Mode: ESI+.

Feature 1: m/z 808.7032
773.6628: 100 = C49H89O6+ (loss of H2O + NH3)
573.4903: 71
519.4413: 68 = C33H59O4+
493.4251: 54 = C31H57O4+
545.4574: 28
535.3987: 22
547.4700: 20 = C35H63O4+
601.5158: 18
791.6833: 16
491.4092: 16 = C31H55O4+
Ion formula probably C49H94NO7+. It comes off at 494 s.

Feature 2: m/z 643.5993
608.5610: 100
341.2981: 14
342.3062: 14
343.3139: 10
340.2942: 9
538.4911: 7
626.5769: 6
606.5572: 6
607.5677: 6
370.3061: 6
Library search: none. Candidate ion formulas, none certain: C38H79N2O5+, score 0.09. Losses from the precursor: H2O + NH3 to 608.5610. It comes off at 502 s.

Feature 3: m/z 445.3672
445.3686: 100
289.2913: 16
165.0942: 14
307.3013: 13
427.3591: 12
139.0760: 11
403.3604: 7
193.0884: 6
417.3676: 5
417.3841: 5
Ion formula probably C29H49O3+. A better scan would help confirm this. It comes off at 504 s.

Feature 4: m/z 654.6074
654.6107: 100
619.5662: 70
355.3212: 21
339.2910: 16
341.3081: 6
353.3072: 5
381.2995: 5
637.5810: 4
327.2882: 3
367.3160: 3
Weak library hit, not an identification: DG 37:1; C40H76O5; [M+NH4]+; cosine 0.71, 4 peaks. Candidate ion formulas, none certain: C40H80NO5+, score 0.33. It comes off at 511 s.

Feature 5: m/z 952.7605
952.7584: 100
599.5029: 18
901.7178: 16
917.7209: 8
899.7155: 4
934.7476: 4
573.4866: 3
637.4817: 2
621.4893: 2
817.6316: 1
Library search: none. No formula scored well. Losses from the precursor: H2O to 934.7476, H2O + NH3 to 917.7209. It comes off at 518 s.

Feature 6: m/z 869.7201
869.7220: 100 = precursor
613.4828: 16 = C39H65O5+
851.7126: 13 = C55H95O6+ (loss of H2O)
575.5032: 8 = C37H67O4+
589.4847: 4 = C37H65O5+
587.4654: 2 = C37H63O5+
769.6360: 2 = C49H85O6+
615.5010: 2 = C39H67O5+
595.4685: 1 = C39H63O4+
577.5137: 1
Ion formula probably C55H97O7+. It comes off at 533 s.

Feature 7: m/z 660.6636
660.6644: 100 = precursor
642.6572: 29 = C44H84NO+ (loss of H2O)
266.2831: 16 = C18H36N+
294.3168: 8 = C20H40N+
642.6984: 2
394.4008: 2
312.3334: 2
284.2847: 2
339.2870: 1
262.2568: 1
Ion C44H86NO2+, likely [M+H-H2O]+ of C44H87NO3; structure open. (p = 0.74). It comes off at 534 s.
Ranked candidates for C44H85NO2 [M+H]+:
  Cer(m18:1(4E)/26:1(17Z)), CCCCCCCCC=CCCCCCCCCCCCCCCCC(=O)NC(C)C(O)C=CCCCCCCCCCCCCC 0.11
  none of these 0.89

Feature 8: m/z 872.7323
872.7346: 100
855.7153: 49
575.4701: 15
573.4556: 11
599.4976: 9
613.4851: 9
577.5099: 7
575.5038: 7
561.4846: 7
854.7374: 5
Ion formula C54H98NO7+; adduct and structure open. It comes off at 536 s.

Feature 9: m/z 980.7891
980.7922: 100 = precursor
929.7558: 24
601.5165: 14 = C39H69O4+
945.7480: 12 = C61H101O7+ (loss of H2O + NH3)
599.5046: 7 = C39H67O4+
927.7397: 6 = C61H99O6+ (loss of 2 H2O + NH3)
665.5119: 6 = C43H69O5+
962.7742: 5 = C61H104NO7+ (loss of H2O)
663.4973: 5 = C43H67O5+
649.5177: 5 = C43H69O4+
Ion formula probably C61H106NO8+. (p = 0.74). It comes off at 536 s.

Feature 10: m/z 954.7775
954.7761: 100 = precursor
601.5178: 34
903.7437: 21
919.7382: 14
575.5039: 7
577.5208: 6
936.7643: 6 = C57H103NNaO7+ (loss of H2O)
901.7333: 6
603.5345: 5
639.4990: 5 = C39H68NaO5+
Ion formula probably C57H105NNaO8+. Another ion of the same compound would help confirm this. (p = 0.79). It comes off at 541 s.

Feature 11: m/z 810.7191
537.4523: 100 = C33H61O5+
465.3933: 64 = C29H53O4+
565.4832: 39 = C35H65O5+
523.4725: 34 = C33H63O4+
577.5159: 24 = C37H69O4+
551.5040: 11 = C35H67O4+
793.6287: 11
495.4444: 11 = C31H59O4+
593.5173: 10 = C37H69O5+
793.6809: 7
Ion formula probably C49H96NO7+. It comes off at 543 s.

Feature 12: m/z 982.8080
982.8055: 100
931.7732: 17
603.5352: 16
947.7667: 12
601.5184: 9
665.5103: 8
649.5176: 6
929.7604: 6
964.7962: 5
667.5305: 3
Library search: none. No formula scored well. Losses from the precursor: H2O to 964.7962, H2O + NH3 to 947.7667. It comes off at 554 s.

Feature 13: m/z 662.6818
662.6794: 100 = precursor
644.6680: 37 = C44H86NO+ (loss of H2O)
266.2842: 18 = C18H36N+
396.4204: 10 = C26H54NO+
645.5053: 3
294.3087: 2
294.3195: 2
645.5609: 2
645.6362: 2
284.3034: 1
Probably Cer 44:0;O2, C44H89NO3, as [M+H-H2O]+. (p = 0.83). It comes off at 557 s.

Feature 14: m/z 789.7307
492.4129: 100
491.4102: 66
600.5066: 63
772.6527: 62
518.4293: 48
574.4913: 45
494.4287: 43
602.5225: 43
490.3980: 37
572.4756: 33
Ion formula probably C51H97O5+. Another ion of the same compound would help confirm this. It comes off at 558 s.

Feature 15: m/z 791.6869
791.6851: 100 = precursor
774.6583: 15 = C48H88NO6+ (loss of NH3)
493.4148: 15 = C30H55NO4+•
494.4216: 14 = C30H56NO4+
492.4106: 11
602.5128: 9 = C38H68NO4+
491.4038: 7 = C26H55N2O6+
574.4835: 7 = C36H64NO4+
519.4319: 6 = C32H57NO4+•
601.5081: 6 = C38H67NO4+•
Ion formula probably C48H91N2O6+. (p = 0.70). It comes off at 558 s.

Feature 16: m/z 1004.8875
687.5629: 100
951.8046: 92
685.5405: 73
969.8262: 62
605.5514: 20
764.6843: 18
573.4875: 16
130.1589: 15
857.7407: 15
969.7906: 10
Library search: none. No formula scored well. By mass alone: 130.1589 C8H20N+. It comes off at 567 s.

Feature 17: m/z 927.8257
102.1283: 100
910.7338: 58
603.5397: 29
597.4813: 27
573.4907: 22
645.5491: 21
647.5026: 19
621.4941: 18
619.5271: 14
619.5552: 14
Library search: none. No formula scored well. By mass alone: 102.1283 C6H16N+. It comes off at 582 s.

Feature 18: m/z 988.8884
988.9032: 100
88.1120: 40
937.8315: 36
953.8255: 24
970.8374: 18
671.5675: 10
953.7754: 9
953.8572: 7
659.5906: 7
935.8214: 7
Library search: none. No formula scored well. Losses from the precursor: H2O + NH3 to 953.8572. By mass alone: 88.1120 C5H14N+. It comes off at 582 s.

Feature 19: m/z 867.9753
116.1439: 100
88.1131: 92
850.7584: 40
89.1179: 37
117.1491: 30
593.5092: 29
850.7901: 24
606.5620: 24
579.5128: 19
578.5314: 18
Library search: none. No formula scored well. By mass alone: 116.1439 C7H18N+, 88.1131 C5H14N+. It comes off at 596 s.

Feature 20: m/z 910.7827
910.7853: 100 = precursor
893.7663: 13
613.5187: 13 = C40H69O4+
599.4990: 9
589.5198: 8 = C38H69O4+
575.4990: 8
611.5073: 6 = C40H67O4+
587.5089: 4
601.5183: 4 = C39H69O4+
651.5413: 4 = C39H73NO6+•
Ion formula C58H104NO6+; adduct and structure open. (p = 0.99). It comes off at 606 s.

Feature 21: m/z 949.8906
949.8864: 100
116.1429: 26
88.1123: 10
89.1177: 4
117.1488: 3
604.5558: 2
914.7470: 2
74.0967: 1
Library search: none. No formula scored well. By mass alone: 116.1429 C7H18N+, 88.1123 C5H14N+. It comes off at 635 s.

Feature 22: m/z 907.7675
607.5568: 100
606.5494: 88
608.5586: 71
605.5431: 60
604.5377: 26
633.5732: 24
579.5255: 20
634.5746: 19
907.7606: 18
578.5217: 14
Ion formula probably C57H104NaO6+. Another ion of the same compound would help confirm this. It comes off at 646 s.

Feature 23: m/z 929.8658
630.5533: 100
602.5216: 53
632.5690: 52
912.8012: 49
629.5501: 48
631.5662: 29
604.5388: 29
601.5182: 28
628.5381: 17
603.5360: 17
Ion formula probably C59H113N2O5+. Another ion of the same compound would help confirm this. It comes off at 647 s.

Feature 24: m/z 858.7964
601.5182: 100 = C39H69O4+
858.7907: 61 = precursor
575.5046: 23 = C37H67O4+
573.4757: 4
240.2605: 2
573.4960: 2
Ion formula probably C55H104NO5+. It comes off at 649 s.

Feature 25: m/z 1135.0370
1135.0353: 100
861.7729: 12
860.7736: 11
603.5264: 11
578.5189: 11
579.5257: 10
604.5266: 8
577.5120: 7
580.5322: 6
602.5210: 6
Ion formula probably C74H136NO6+. It comes off at 675 s.

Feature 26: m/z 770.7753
770.7759: 100 = precursor
753.7445: 87 = C52H97O2+ (loss of NH3)
473.5096: 23 = C34H65+
525.4805: 19
497.4428: 12
471.4817: 11 = C33H61N+•
123.1161: 5 = C9H15+
496.4321: 5
531.5161: 4 = C36H67O2+
235.2385: 4
Ion formula probably C52H100NO2+. (p = 0.55). It comes off at 680 s.

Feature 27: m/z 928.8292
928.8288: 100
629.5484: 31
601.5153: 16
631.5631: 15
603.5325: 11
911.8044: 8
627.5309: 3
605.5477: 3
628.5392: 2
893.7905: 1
Ion formula probably C59H108NO6+. It comes off at 686 s.

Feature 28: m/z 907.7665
907.7697: 100 = precursor
606.5499: 12
608.5702: 5
607.5522: 4
633.5994: 4
605.5532: 4 = C39H73O4+
578.5217: 3
634.6041: 2
603.5375: 2 = C39H71O4+
579.5242: 2
Ion formula probably C57H104NaO6+. Another ion of the same compound would help confirm this. (p = 0.73). It comes off at 690 s.

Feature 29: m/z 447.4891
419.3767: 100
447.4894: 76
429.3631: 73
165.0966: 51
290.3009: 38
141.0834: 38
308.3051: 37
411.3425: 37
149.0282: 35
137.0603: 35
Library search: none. No formula scored well. It comes off at 694 s.

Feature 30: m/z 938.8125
938.8126: 100 = precursor
601.5198: 38 = C39H69O4+
856.7615: 20 = C59H100O3+•
651.5150: 16
589.5159: 12 = C38H69O4+
921.8225: 7
883.7891: 7
853.7174: 7 = C54H95NO6+•
603.5221: 6
639.6199: 5
Ion formula probably C60H108NO6+. It comes off at 703 s.

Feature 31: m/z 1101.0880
1101.0806: 100 = precursor
844.8477: 44 = C56H110NO3+
872.8773: 6 = C58H114NO3+
862.8599: 5 = C56H112NO4+
816.8229: 4 = C54H106NO3+
760.7568: 4 = C50H98NO3+
606.6223: 3 = C40H80NO2+
732.7175: 2
522.5239: 1
547.4742: 1
Ion formula probably C72H142NO5+. (p = 0.60). It comes off at 721 s.
Ranked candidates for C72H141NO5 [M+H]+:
  CCCCCCCCCCCCCCCCCCCCCCCC(O)C(CO)NC(=O)CCCCCCCCCCCCCC=CCCCCCCCCCCCCCCOC(=O)CCCCCCCCCCCCCCC 0.08
  CCCCCCCCCCCCCCCCCCCCCCCCCC(O)C(CO)NC(=O)CCCCCCCCCCCC=CCCCCCCCCCCCCCCOC(=O)CCCCCCCCCCCCCCC 0.08
  CCCCCCCCCCCCCCCCCCCCCC(O)C(CO)NC(=O)CCCCCCCCCCCCCCCC=CCCCCCCCCCCCCCCOC(=O)CCCCCCCCCCCCCCC 0.05
  CCCCCCCCCCCCCCCCCCCCC(O)C(CO)NC(=O)CCCCCCCCCCCCCCCCC=CCCCCCCCCCCCCCCOC(=O)CCCCCCCCCCCCCCC 0.05
  CCCCCCCCCCCCCCCCCCCCCCCCC(O)C(CO)NC(=O)CCCCCCCCCCCCC=CCCCCCCCCCCCCCCOC(=O)CCCCCCCCCCCCCCC 0.04
  none of these 0.70

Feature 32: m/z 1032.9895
1032.9902: 100 = precursor
733.7077: 21 = C48H93O4+
759.7197: 17 = C50H95O4+
577.5179: 15 = C37H69O4+
549.4919: 5
605.5493: 2 = C39H73O4+
731.6855: 2
787.7703: 2
874.7864: 2
633.5828: 2 = C41H77O4+
Ion formula probably C66H130NO6+. It comes off at 737 s.

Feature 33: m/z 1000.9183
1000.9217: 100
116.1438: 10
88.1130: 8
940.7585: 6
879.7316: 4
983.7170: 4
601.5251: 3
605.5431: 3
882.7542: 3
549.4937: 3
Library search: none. No formula scored well. By mass alone: 116.1438 C7H18N+, 88.1130 C5H14N+. It comes off at 775 s.

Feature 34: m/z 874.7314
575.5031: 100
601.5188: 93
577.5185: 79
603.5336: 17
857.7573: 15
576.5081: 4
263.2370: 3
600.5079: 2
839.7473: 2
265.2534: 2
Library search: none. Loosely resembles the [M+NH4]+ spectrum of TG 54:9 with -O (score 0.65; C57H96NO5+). No formula scored well. It comes off at 788 s.

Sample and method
Source: Homo sapiens
Treatment: vehicle control (untreated)
Method: positive ion mode
Material: white adipose tissue
Data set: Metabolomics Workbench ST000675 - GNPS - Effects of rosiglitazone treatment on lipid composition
